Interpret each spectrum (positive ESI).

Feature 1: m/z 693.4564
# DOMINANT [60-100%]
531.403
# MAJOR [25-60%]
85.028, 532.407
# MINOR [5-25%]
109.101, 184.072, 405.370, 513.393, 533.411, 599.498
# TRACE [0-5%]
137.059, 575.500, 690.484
Losses from the precursor: C6H10O5 to 531.403, C6H12O6 to 513.393. By mass alone: 109.101 C8H13+, 85.028 C4H5O2+. Formula: undetermined. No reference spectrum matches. It comes off at 9.3 min.

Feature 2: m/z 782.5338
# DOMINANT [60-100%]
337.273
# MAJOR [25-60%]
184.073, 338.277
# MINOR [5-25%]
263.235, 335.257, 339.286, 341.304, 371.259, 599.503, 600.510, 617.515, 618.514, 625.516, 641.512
Tentative composition C43H77NO9P+. Estimated probability 0.76. It comes off at 10.2 min.

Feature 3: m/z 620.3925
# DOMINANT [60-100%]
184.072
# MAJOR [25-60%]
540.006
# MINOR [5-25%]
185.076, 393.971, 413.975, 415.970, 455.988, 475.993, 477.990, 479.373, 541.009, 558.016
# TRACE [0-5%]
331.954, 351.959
Tentative composition C31H59NO9P+. Some main peaks are unassigned, so the spectrum may be mixed. It comes off at 8.1 min.

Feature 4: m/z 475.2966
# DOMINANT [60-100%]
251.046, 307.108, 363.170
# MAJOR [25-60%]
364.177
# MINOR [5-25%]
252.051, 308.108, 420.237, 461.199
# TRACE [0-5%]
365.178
Likely formula C28H43O4P ([M+H]+, ion C28H44O4P+). Likely class: Organic phosphoric acids and derivatives. Estimated probability 0.90. It comes off at 8.4 min.
Structure candidates for C28H43O4P [M+H]+, most likely first: bis(2,4-ditert-butylphenyl) hydrogen phosphate, CC(C)(C)c1ccc(OP(=O)(O)Oc2ccc(C(C)(C)C)cc2C(C)(C)C)c(C(C)(C)C)c1 0.30; bis(2,6-ditert-butylphenyl) hydrogen phosphate, CC(C)(C)c1cccc(C(C)(C)C)c1OP(=O)(O)Oc1c(C(C)(C)C)cccc1C(C)(C)C 0.07; CC(C)(C)CC(C)(C)c1ccc(OP(=O)(O)Oc2ccc(C(C)(C)CC(C)(C)C)cc2)cc1 0.04; bis(3,5-ditert-butylphenyl) hydrogen phosphate, CC(C)(C)c1cc(OP(=O)(O)Oc2cc(C(C)(C)C)cc(C(C)(C)C)c2)cc(C(C)(C)C)c1 0.03; not listed 0.56

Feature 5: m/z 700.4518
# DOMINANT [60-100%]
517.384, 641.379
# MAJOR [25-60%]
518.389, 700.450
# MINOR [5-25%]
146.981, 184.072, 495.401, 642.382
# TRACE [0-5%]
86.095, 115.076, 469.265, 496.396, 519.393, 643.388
Likely formula C35H68NO9P ([M+Na]+, ion C35H68NNaO9P+). Likely class: Glycerophospholipids. Estimated probability 0.97. It comes off at 8.7 min.

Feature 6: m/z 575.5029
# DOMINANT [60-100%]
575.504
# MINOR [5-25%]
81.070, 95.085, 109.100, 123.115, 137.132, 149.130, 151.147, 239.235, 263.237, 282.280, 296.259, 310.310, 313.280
Tentative composition C37H67O4+. This scan alone may not settle the call. It comes off at 10.6 min.

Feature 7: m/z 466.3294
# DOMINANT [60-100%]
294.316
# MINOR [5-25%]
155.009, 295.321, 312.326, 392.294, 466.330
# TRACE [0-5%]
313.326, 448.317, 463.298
The ion is C23H49NO6P+. This scan alone may not settle the call. It comes off at 7.9 min.

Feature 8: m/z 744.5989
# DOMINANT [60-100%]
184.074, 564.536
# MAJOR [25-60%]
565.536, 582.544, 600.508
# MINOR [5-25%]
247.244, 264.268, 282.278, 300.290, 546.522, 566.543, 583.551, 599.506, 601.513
Losses from the precursor: C6H10O5 to 582.544, C6H12O6 to 564.536. Formula: undetermined. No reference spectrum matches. It comes off at 10.7 min.

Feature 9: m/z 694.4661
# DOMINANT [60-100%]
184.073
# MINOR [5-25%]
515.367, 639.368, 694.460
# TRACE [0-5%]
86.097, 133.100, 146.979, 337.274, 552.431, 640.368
Fragments: 515.367 C25H56O8P+, 184.073 C5H15NO4P+, 133.100 C10H13+. Likely the lipid PC 27:1;O2 (C35H68NO10P, [M+H]+). Estimated probability 0.79. It comes off at 8.3 min.

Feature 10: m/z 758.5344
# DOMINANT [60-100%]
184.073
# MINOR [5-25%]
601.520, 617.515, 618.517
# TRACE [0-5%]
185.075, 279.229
Losses from the precursor: C2H8NO4P to 617.515. Tentative composition C41H77NO9P+. Likely class: Glycerophospholipids. Estimated probability 0.86. It comes off at 10.0 min.

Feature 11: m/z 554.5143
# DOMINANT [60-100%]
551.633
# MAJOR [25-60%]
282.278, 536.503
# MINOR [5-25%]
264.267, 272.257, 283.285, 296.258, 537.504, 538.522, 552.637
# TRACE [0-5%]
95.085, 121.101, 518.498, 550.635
Losses from the precursor: H2O to 536.503. Fragments: 536.503 C34H66NO3+, 282.278 C18H36NO+, 264.267 C18H34N+. The ion is C34H68NO4+. Some main peaks are unassigned, so the spectrum may be mixed. It comes off at 10.1 min.

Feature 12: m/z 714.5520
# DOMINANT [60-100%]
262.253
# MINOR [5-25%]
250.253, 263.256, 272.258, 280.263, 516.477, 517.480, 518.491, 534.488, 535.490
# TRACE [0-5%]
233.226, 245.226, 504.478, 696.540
Losses from the precursor: C6H12O6 to 534.488. A weak lead: HexCer 34:2;O3, C40H75NO9, [M+H]+. Estimated probability 0.53. It comes off at 9.9 min.

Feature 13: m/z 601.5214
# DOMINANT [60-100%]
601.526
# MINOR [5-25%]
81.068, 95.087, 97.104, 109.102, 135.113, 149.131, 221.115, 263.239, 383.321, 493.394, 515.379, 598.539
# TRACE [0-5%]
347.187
By mass alone: 149.131 C11H17+. Formula: undetermined. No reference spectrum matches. It comes off at 10.6 min.

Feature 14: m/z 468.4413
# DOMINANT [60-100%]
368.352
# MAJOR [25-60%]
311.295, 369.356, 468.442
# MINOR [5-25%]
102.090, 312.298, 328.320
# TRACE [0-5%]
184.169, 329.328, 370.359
Fragment formulas: 368.352 C23H46NO2+, 311.295 C20H39O2+. Tentatively CCCCCCCCCCCCCCCCCC(=O)OCCN1C(C)(C)CC(O)CC1(C)C or a related isomer (C29H57NO3, [M+H]+). Likely class: Fatty Acyls. Estimated probability 0.63. It comes off at 8.6 min.
Structure candidates for C29H57NO3 [M+H]+, most likely first: CCCCCCCCCCCCCCCCCC(=O)OCCN1C(C)(C)CC(O)CC1(C)C 0.63; not listed 0.37

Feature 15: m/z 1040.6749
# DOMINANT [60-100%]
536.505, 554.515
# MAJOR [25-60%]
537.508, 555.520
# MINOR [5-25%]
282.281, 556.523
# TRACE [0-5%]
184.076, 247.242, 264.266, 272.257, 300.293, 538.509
Tentative composition C52H98NO19+. Some main peaks are unassigned, so the spectrum may be mixed. It comes off at 9.5 min.

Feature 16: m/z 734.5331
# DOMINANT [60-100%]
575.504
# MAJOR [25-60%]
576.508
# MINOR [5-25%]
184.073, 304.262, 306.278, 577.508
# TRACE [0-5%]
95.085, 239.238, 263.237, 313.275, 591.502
Fragment formulas: 575.504 C37H67O4+, 184.073 C5H15NO4P+. A weak lead: PS O-33:1, C39H76NO9P, [M+H]+. Estimated probability 0.59. It comes off at 9.8 min.

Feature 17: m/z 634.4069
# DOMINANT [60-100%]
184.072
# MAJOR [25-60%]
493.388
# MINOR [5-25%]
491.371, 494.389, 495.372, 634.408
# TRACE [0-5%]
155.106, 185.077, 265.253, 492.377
Losses from the precursor: C2H8NO4P to 493.388. Main product ions: 493.388 C30H53O5+, 491.371 C30H51O5+, 184.072 C5H15NO4P+. Tentative composition C32H61NO9P+. Likely class: Glycerophospholipids. Estimated probability 0.74. It comes off at 8.1 min.

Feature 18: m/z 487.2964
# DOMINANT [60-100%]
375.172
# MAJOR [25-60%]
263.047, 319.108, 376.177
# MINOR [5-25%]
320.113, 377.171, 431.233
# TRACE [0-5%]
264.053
Losses from the precursor: C4H8 to 431.233. Peaks explained: 431.233 C25H36O4P+, 375.172 C21H28O4P+, 319.108 C17H20O4P+, 263.047 C13H12O4P+. Tentatively CC(C)(C)c1cc2c(c(C(C)(C)C)c1)OP(=O)(O)Oc1c(cc(C(C)(C)C)cc1C(C)(C)C)C2 (C29H43O4P, [M+H]+). Likely class: Organic phosphoric acids and derivatives. Estimated probability 0.53. It comes off at 8.3 min.
Structure candidates for C29H43O4P [M+H]+, most likely first: CC(C)(C)c1cc2c(c(C(C)(C)C)c1)OP(=O)(O)Oc1c(cc(C(C)(C)C)cc1C(C)(C)C)C2 0.53; CC(C)(C)c1ccc2c(C(C)(C)C)c1Cc1c(C(C)(C)C)ccc(c1C(C)(C)C)OP(=O)(O)O2 0.04; COP1(=O)Oc2c(cc(C(C)(C)C)cc2C(C)(C)C)-c2cc(C(C)(C)C)cc(C(C)(C)C)c2O1 0.04; CC(C)(C)c1cc2c(c(C(C)(C)C)c1)Cc1c(cc(C(C)(C)C)cc1C(C)(C)C)OP(=O)(O)O2 0.04; not listed 0.35

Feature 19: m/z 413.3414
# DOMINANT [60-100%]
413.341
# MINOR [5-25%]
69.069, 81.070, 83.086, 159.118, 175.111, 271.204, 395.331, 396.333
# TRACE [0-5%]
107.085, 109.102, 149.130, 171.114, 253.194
Losses from the precursor: H2O to 395.331. Likely formula C28H44O2 ([M+H]+, ion C28H45O2+). Likely class: Steroids and steroid derivatives. Estimated probability 0.84. It comes off at 9.5 min.

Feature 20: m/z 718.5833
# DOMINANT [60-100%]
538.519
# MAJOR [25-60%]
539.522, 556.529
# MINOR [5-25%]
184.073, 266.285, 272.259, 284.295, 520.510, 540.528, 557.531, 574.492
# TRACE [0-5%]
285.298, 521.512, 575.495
Losses from the precursor: C6H10O5 to 556.529, C6H12O6 to 538.519. Likely the lipid HexCer 34:0;O3 (C40H79NO9, [M+H]+). Estimated probability 0.76. It comes off at 10.5 min.

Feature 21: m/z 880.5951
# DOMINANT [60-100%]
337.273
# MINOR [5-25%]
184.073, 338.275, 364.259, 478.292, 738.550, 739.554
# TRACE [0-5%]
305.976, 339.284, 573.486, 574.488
A weak lead: PI 36:2, C45H83O13P, [M+NH4]+. Estimated probability 0.59. It comes off at 10.1 min.

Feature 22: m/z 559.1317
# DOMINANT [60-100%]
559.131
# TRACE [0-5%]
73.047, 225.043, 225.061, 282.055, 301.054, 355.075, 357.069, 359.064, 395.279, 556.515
Likely siloxane background ion. This scan alone may not settle the call. Estimated probability 0.93. It comes off at 9.0 min.

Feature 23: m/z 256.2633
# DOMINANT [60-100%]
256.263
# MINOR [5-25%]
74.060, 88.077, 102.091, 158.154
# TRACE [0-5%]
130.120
Likely formula C16H33NO ([M+H]+, ion C16H34NO+). Estimated probability 0.98. It comes off at 8.4 min.
Structure candidates for C16H33NO [M+H]+, most likely first: Palmitamide, CCCCCCCCCCCCCCCC(N)=O 0.30; N-heptyl-7-methyloctanamide, CCCCCCCNC(=O)CCCCCC(C)C 0.14; N-tetradecylacetamide, CCCCCCCCCCCCCCNC(C)=O 0.04; amylamine-C11:0, CCCCCCCCCCC(=O)NCCCCC 0.04; N-dodecylbutanamide, CCCCCCCCCCCCNC(=O)CCC 0.03; not listed 0.45

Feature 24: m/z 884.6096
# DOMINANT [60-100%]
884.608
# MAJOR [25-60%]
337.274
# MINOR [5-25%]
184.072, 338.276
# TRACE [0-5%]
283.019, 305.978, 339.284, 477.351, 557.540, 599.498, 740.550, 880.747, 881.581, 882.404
Likely the lipid Hex2Cer 34:1;O2 (C46H87NO13, [M+Na]+). Another ion of the same compound would help confirm this. Estimated probability 0.72. It comes off at 10.1 min.

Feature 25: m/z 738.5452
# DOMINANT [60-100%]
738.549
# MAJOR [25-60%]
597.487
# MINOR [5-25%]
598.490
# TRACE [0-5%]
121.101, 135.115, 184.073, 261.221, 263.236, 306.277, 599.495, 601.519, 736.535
Formula candidates: C42H77NO7P+ (77% of fragment height). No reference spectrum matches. It comes off at 10.1 min.

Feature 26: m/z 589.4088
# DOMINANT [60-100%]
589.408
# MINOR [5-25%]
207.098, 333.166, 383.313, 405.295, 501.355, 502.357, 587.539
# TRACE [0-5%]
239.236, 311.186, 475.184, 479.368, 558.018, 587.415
Tentative composition C33H58NaO7+. This scan alone may not settle the call. Estimated probability 0.72. It comes off at 10.5 min.

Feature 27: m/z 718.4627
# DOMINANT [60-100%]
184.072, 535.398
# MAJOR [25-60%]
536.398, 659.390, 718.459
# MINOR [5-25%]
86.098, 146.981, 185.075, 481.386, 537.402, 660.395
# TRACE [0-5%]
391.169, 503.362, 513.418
Main product ions: 659.390 C32H61NaO10P+, 535.398 C32H55O6+. Tentative composition C35H70NNaO10P+. Likely class: Glycerophospholipids. Estimated probability 0.54. It comes off at 8.5 min.

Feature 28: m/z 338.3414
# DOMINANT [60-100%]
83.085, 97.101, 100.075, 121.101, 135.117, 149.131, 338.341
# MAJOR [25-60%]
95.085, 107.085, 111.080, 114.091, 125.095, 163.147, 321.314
Losses from the precursor: NH3 to 321.314. Fragments: 135.117 C10H15+, 97.101 C7H13+. Likely formula C22H43NO ([M+H]+, ion C22H44NO+). Likely class: Fatty Acyls. Estimated probability 0.96. It comes off at 9.8 min.

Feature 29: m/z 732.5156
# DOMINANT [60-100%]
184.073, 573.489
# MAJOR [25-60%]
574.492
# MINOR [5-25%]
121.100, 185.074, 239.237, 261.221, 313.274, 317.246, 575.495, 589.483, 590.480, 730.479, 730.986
Tentative composition C39H75NO9P+. Estimated probability 0.61. It comes off at 9.5 min.

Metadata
Source given for the study: food metagenome
MS platform: maXis
Preparation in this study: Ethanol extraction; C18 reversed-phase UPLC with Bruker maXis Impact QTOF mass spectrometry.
Sample: material: food; method: C18 RP-UPLC, Bruker maXis Impact QTOF; extract: ethanol
Dataset: ONR - Human Diet - QTOF
MassIVE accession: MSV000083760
